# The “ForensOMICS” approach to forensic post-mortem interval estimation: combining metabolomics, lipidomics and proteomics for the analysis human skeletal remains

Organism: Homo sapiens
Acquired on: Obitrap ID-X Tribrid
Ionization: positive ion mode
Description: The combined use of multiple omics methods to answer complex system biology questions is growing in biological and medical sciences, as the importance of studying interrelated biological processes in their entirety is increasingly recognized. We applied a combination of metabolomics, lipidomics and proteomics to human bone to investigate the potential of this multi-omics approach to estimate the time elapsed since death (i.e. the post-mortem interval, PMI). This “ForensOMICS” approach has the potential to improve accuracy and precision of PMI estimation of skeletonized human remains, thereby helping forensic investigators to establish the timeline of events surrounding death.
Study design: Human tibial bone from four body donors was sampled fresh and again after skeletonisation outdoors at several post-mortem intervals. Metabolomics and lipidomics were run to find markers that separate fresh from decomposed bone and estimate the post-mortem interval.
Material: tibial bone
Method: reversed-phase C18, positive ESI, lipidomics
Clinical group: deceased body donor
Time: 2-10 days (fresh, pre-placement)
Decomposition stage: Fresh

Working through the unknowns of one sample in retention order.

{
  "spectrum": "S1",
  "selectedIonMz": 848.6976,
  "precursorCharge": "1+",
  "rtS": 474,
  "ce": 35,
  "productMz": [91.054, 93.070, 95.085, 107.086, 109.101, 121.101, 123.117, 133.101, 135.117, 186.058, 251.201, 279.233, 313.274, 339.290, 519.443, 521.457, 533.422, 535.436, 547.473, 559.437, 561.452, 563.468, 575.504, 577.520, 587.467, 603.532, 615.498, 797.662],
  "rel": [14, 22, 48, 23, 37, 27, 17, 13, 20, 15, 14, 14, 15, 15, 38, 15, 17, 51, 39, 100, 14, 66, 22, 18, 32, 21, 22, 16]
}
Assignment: Small ions: 123.117 C9H15+, 109.101 C8H13+, 107.086 C8H11+, 95.085 C7H11+, 93.070 C7H9+, 91.054 C7H7+. Formula: undetermined. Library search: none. The spectrum may be mixed.

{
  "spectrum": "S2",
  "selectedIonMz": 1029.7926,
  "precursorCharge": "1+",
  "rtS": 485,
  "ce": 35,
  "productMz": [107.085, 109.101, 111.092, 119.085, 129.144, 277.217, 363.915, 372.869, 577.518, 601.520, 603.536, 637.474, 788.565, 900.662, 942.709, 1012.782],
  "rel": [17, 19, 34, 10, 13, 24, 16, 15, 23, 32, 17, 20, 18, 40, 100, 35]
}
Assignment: Tentative composition C67H106NaO6+.
Peaks: 107.085: C8H11+ | 109.101: C8H13+ | 119.085: C9H11+ | 601.520: C39H69O4+ | 603.536: C39H71O4+ | 900.662: C59H89NaO5+• | 942.709: C62H95NaO5+• | 1012.782: C67H105NaO5+•

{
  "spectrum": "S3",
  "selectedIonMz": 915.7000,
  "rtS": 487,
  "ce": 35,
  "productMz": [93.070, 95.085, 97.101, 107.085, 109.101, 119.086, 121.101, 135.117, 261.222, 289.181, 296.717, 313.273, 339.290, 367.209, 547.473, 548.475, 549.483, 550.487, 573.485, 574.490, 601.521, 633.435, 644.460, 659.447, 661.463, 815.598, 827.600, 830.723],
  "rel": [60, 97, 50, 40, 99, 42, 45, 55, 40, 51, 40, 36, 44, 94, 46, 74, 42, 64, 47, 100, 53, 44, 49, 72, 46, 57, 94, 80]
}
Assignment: Small ions: 119.086 C9H11+, 109.101 C8H13+, 107.085 C8H11+, 97.101 C7H13+, 95.085 C7H11+, 93.070 C7H9+. Formula: undetermined. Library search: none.

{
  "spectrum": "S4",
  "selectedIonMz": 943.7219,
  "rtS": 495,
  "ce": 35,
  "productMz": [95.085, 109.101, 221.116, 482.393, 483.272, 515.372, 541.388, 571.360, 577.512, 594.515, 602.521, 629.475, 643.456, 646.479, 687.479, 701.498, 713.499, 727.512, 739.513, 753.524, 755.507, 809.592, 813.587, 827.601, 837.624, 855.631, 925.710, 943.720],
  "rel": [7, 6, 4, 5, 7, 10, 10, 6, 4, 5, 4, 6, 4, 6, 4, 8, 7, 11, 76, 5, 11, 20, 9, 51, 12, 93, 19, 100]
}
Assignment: Losses from the precursor: H2O to 925.710. Small ions: 109.101 C8H13+, 95.085 C7H11+. Formula: undetermined. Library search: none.

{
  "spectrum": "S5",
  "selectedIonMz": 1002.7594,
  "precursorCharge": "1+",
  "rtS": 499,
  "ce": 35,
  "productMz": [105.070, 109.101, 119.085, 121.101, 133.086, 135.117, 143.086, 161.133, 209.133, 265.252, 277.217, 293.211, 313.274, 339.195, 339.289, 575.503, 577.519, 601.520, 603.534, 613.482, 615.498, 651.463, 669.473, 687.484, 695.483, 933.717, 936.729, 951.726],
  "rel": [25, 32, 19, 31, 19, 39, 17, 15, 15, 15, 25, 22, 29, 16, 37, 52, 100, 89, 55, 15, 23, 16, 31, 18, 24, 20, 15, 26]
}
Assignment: Small ions: 161.133 C12H17+, 143.086 C11H11+, 119.085 C9H11+, 109.101 C8H13+, 105.070 C8H9+. Formula: undetermined. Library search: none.

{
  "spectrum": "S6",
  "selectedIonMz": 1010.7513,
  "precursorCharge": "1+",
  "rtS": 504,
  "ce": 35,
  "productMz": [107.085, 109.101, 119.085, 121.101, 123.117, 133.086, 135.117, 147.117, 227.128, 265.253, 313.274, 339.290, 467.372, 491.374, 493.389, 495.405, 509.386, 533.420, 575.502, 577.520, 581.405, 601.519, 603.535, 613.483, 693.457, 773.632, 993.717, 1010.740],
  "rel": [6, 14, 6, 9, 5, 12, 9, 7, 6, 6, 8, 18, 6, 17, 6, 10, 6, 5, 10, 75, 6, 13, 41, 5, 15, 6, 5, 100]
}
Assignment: Small ions: 147.117 C11H15+, 123.117 C9H15+, 119.085 C9H11+, 109.101 C8H13+, 107.085 C8H11+. Formula: undetermined. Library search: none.

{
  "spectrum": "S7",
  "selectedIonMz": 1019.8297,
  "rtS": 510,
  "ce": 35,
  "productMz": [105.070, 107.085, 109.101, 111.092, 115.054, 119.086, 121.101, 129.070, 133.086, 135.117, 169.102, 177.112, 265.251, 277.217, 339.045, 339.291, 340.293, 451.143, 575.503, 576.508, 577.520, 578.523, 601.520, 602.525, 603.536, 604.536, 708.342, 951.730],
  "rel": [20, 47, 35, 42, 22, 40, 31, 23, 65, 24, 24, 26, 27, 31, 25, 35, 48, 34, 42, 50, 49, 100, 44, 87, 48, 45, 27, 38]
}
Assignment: Small ions: 129.070 C10H9+, 119.086 C9H11+, 115.054 C9H7+, 111.092 C6H11N2+, 109.101 C8H13+, 107.085 C8H11+, 105.070 C8H9+. Formula: undetermined. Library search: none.

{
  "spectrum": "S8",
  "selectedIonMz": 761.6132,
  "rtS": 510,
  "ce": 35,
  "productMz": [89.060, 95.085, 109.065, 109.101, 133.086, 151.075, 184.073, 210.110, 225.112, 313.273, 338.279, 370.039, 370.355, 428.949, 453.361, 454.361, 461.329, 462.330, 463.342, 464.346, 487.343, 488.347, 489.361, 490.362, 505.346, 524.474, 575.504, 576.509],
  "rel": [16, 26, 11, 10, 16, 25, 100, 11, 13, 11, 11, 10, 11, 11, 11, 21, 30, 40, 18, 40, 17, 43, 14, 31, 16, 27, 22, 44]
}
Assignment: Small ions: 109.101 C8H13+, 109.065 C7H9O+, 95.085 C7H11+, 89.060 C4H9O2+. Often a marker: 89.060 (polyethylene glycol unit); isomers are possible. Formula: undetermined. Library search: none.

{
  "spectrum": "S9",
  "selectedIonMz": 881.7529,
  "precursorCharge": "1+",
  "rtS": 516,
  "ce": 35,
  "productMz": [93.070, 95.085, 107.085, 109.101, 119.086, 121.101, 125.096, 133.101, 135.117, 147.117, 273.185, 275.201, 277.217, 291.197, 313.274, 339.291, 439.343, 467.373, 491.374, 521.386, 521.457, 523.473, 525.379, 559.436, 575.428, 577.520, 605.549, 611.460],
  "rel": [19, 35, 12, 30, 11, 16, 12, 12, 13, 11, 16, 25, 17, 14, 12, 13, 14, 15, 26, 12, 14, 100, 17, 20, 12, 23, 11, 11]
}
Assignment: Small ions: 147.117 C11H15+, 125.096 C8H13O+, 119.086 C9H11+, 109.101 C8H13+, 107.085 C8H11+, 95.085 C7H11+, 93.070 C7H9+. Formula: undetermined. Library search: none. The spectrum may be mixed.

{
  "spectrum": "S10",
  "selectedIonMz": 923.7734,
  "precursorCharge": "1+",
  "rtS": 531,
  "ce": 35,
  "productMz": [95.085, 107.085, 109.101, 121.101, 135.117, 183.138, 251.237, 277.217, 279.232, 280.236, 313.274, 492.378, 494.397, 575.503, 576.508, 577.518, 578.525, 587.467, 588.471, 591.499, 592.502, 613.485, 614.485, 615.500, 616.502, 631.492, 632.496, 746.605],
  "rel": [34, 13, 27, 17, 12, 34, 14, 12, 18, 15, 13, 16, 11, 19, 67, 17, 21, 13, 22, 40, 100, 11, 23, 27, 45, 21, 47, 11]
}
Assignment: Tentative composition C55H104NO9+. What was isolated is the M+1 isotope of that ion.

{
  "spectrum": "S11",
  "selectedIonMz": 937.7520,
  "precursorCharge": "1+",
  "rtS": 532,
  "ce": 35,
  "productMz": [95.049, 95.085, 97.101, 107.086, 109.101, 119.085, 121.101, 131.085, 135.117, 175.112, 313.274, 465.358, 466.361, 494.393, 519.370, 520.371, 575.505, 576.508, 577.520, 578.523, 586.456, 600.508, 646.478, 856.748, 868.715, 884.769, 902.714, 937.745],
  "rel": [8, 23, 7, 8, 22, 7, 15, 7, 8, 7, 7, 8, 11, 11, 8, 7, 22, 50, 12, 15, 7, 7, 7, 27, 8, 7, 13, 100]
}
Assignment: Tentative composition C57H102NaO8+.
Peaks: 95.049: C6H7O+ | 95.085: C7H11+ | 97.101: C7H13+ | 107.086: C8H11+ | 109.101: C8H13+ | 119.085: C9H11+ | 131.085: C10H11+ | 175.112: C12H15O+ | 313.274: C19H37O3+ | 465.358: C28H49O5+ | 466.361: C35H46+• | 519.370: C31H51O6+ | 575.505: C37H67O4+ | 577.520: C37H69O4+ | 586.456: C35H63NaO5+• | 937.745: precursor

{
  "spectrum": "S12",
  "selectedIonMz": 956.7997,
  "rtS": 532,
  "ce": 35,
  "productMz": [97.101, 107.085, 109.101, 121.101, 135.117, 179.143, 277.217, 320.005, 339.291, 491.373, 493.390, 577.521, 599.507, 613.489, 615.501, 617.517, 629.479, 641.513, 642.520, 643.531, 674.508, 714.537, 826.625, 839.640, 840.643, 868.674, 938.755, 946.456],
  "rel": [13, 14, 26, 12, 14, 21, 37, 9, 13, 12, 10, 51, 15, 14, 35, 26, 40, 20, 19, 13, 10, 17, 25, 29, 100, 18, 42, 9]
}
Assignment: Small ions: 109.101 C8H13+, 107.085 C8H11+, 97.101 C7H13+. Formula: undetermined. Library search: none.

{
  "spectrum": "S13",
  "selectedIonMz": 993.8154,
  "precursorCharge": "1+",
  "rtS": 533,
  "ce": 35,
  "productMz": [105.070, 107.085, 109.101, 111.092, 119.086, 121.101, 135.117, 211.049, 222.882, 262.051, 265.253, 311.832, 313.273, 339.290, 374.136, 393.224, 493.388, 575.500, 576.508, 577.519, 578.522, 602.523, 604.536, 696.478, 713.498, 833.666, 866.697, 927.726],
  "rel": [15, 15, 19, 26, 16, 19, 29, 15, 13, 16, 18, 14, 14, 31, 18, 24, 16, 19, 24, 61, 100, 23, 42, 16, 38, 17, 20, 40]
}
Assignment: Small ions: 119.086 C9H11+, 111.092 C6H11N2+, 109.101 C8H13+, 107.085 C8H11+, 105.070 C8H9+. Formula: undetermined. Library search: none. The spectrum may be mixed.

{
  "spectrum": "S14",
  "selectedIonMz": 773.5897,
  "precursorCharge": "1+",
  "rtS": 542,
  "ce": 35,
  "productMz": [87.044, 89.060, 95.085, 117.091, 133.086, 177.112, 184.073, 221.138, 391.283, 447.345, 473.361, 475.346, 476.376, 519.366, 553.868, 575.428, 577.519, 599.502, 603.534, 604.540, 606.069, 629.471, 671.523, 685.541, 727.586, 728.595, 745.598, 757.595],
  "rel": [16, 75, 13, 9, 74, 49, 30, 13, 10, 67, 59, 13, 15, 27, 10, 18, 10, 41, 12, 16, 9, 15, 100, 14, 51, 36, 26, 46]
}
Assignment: Small ions: 117.091 C6H13O2+, 95.085 C7H11+, 89.060 C4H9O2+, 87.044 C4H7O2+. Often a marker: 89.060 (polyethylene glycol unit); isomers are possible. Formula: undetermined. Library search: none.

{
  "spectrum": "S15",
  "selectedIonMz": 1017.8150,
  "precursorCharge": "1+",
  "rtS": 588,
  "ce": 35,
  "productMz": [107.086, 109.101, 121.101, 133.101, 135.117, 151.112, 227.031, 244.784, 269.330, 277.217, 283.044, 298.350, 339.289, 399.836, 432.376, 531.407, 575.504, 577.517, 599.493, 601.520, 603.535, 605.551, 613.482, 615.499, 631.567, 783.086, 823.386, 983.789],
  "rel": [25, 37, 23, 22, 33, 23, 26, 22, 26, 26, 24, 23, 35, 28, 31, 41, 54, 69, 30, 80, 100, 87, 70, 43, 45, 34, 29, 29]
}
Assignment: Small ions: 151.112 C10H15O+, 109.101 C8H13+, 107.086 C8H11+. Formula: undetermined. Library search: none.
